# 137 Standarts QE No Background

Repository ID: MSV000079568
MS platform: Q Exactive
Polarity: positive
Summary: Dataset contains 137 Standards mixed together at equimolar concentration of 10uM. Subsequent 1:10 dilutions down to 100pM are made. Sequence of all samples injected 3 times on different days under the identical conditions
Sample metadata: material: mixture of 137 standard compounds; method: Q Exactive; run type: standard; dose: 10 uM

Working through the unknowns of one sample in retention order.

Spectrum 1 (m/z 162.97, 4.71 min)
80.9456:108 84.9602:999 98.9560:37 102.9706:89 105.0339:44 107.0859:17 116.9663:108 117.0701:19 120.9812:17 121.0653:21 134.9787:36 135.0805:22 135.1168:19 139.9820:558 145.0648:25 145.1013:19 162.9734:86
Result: Reads as inorganic or metal-containing ion. Confidence 0.80.

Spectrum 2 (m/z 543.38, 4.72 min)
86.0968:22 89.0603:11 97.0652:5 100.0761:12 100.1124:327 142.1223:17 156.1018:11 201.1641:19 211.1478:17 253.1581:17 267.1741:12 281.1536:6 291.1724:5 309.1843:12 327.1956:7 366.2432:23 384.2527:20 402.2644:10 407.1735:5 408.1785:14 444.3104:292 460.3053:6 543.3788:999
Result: By mass alone: 100.1124 C6H14N+, 86.0968 C5H12N+.

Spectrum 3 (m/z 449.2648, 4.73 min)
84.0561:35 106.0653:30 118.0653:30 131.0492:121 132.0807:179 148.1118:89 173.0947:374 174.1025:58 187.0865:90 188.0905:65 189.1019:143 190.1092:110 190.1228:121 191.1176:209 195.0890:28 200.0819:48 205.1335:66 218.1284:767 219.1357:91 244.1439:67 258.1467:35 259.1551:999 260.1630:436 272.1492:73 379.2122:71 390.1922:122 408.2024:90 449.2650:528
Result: By mass alone: 148.1118 C10H14N+, 132.0807 C9H10N+.

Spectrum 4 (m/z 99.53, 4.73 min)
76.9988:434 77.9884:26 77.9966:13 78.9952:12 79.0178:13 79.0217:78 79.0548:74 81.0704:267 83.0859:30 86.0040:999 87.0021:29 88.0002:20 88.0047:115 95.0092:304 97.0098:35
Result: Unknown.

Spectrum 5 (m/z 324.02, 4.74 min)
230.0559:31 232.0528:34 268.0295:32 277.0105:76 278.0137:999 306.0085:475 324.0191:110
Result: Unassigned.

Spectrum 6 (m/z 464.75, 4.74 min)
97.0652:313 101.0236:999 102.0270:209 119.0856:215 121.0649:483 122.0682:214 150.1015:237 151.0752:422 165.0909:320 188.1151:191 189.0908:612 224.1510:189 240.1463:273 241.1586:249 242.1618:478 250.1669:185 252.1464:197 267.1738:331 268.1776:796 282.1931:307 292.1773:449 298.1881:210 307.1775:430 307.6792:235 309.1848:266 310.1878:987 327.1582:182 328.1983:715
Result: By mass alone: 119.0856 C9H11+, 101.0236 C4H5O3+, 97.0652 C6H9O+.

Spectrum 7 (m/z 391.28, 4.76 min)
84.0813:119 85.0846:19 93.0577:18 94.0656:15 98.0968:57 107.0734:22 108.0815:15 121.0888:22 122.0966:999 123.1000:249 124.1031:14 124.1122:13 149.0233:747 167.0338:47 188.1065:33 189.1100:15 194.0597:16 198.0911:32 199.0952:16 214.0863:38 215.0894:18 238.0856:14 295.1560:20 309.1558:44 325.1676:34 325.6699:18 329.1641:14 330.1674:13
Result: By mass alone: 122.0966 C8H12N+, 98.0968 C6H12N+, 84.0813 C5H10N+.

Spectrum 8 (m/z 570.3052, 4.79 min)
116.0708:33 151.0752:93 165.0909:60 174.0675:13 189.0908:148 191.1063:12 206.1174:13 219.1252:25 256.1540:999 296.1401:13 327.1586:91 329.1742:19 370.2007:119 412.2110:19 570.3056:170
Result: No confident match or formula.

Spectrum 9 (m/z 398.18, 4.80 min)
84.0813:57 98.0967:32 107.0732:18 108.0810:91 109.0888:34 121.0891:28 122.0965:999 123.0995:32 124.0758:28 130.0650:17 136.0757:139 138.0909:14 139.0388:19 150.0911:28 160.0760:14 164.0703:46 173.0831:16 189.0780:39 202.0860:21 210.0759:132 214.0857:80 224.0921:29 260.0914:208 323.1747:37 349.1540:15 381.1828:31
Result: By mass alone: 122.0965 C8H12N+, 108.0810 C7H10N+, 84.0813 C5H10N+.

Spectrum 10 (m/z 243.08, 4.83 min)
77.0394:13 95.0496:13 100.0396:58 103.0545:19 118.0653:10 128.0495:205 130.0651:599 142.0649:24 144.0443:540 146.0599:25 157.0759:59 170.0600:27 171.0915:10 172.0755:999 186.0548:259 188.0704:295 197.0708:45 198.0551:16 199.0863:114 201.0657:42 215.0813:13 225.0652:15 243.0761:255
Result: By mass alone: 100.0396 C4H6NO2+.

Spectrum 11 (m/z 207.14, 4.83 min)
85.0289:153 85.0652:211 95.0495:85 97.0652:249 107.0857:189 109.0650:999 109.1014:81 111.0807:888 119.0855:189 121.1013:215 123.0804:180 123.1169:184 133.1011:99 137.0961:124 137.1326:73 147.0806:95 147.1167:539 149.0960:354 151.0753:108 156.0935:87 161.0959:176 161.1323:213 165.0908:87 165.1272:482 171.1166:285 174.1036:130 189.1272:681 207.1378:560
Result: By mass alone: 137.1326 C10H17+, 121.1013 C9H13+, 111.0807 C7H11O+, 109.1014 C8H13+, 109.0650 C7H9O+, 107.0857 C8H11+, 97.0652 C6H9O+, 95.0495 C6H7O+, 85.0652 C5H9O+, 85.0289 C4H5O2+.

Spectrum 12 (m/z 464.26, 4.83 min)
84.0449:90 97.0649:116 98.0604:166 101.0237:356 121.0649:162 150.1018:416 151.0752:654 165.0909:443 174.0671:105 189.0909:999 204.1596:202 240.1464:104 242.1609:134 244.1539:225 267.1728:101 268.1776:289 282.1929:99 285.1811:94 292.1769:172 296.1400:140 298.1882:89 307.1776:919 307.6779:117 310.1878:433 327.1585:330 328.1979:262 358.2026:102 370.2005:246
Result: By mass alone: 150.1018 C8H12N3+, 101.0237 C4H5O3+, 98.0604 C5H8NO+, 84.0449 C4H6NO+.

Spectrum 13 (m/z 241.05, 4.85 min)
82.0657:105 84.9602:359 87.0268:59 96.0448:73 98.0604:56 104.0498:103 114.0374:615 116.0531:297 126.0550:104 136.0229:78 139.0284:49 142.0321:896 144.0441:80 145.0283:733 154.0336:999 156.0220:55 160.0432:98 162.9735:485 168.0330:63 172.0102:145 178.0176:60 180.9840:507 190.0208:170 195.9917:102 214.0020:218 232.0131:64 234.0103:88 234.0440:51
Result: By mass alone: 104.0498 C7H6N+, 98.0604 C5H8NO+, 96.0448 C5H6NO+, 82.0657 C5H8N+.

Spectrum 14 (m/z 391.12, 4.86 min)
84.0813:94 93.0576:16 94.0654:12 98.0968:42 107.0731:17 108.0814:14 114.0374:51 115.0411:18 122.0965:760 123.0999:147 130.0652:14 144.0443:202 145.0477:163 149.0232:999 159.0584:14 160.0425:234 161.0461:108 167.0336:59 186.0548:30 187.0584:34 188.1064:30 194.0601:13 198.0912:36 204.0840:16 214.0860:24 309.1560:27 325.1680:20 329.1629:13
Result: By mass alone: 122.0965 C8H12N+, 84.0813 C5H10N+.

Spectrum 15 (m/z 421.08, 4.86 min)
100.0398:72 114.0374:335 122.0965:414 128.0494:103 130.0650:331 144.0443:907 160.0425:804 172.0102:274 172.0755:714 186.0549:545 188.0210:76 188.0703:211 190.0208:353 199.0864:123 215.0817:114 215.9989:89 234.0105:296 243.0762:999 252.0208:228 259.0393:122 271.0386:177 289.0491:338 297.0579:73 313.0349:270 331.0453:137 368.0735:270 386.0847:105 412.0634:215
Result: By mass alone: 130.0650 C9H8N+, 128.0494 C9H6N+, 122.0965 C8H12N+, 100.0398 C4H6NO2+.

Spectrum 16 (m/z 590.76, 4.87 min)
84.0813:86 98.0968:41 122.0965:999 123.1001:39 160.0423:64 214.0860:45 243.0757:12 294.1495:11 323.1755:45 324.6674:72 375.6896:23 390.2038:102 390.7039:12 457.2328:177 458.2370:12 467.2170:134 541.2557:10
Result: By mass alone: 122.0965 C8H12N+, 84.0813 C5H10N+.

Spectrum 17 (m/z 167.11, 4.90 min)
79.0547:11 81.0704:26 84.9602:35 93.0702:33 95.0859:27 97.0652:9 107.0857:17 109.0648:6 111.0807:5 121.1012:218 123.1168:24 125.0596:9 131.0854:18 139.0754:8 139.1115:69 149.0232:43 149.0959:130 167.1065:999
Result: No annotation.

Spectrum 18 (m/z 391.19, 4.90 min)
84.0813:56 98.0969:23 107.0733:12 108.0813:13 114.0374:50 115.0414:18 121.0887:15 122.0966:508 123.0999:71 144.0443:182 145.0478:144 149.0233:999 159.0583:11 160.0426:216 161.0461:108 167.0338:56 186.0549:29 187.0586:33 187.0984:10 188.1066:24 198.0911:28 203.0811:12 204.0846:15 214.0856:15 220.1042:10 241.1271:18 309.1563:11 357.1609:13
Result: By mass alone: 122.0966 C8H12N+, 84.0813 C5H10N+.

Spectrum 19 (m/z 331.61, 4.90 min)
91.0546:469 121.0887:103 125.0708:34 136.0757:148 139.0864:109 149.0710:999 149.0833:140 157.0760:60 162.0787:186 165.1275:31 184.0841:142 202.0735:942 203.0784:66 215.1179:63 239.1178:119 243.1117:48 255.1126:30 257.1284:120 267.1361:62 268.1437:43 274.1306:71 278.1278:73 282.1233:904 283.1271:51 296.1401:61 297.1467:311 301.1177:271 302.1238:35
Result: By mass alone: 91.0546 C7H7+.
